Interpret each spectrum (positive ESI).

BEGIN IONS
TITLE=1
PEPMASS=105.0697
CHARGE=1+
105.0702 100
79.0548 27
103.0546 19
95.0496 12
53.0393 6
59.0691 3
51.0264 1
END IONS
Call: Ion formula C8H9+; adduct and structure open. Observed at 2.5 min.

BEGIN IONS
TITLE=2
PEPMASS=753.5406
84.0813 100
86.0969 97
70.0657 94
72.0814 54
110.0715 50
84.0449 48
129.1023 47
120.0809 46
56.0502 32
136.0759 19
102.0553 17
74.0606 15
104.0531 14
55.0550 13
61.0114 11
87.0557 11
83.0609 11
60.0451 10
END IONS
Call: By mass alone: 136.0759 C8H10NO+, 129.1023 C6H13N2O+, 120.0809 C8H10N+, 110.0715 C5H8N3+, 102.0553 C4H8NO2+, 87.0557 C3H7N2O+, 86.0969 C5H12N+, 84.0813 C5H10N+, 84.0449 C4H6NO+, 83.0609 C4H7N2+, 74.0606 C3H8NO+, 72.0814 C4H10N+, 70.0657 C4H8N+, 60.0451 C2H6NO+, 56.0502 C3H6N+, 55.0550 C4H7+. Often a marker: 136.0759 (tyrosine immonium), 120.0809 (phenylalanine immonium), 110.0715 (histidine immonium); isomers are possible. Formula: undetermined. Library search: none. Observed at 2.5 min.

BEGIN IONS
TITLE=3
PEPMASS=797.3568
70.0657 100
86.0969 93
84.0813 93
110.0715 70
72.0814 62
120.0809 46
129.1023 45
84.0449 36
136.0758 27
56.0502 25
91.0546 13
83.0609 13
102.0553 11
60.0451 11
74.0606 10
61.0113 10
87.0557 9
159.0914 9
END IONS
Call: By mass alone: 159.0914 C10H11N2+, 136.0758 C8H10NO+, 129.1023 C6H13N2O+, 120.0809 C8H10N+, 110.0715 C5H8N3+, 102.0553 C4H8NO2+, 91.0546 C7H7+, 87.0557 C3H7N2O+, 86.0969 C5H12N+, 84.0813 C5H10N+, 84.0449 C4H6NO+, 83.0609 C4H7N2+, 74.0606 C3H8NO+, 72.0814 C4H10N+, 70.0657 C4H8N+, 60.0451 C2H6NO+, 56.0502 C3H6N+. Often a marker: 136.0758 (tyrosine immonium), 120.0809 (phenylalanine immonium), 110.0715 (histidine immonium); isomers are possible. Formula: undetermined. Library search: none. Observed at 2.6 min.

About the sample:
Acquired on: Q Exactive Plus
Run type: standard
Method: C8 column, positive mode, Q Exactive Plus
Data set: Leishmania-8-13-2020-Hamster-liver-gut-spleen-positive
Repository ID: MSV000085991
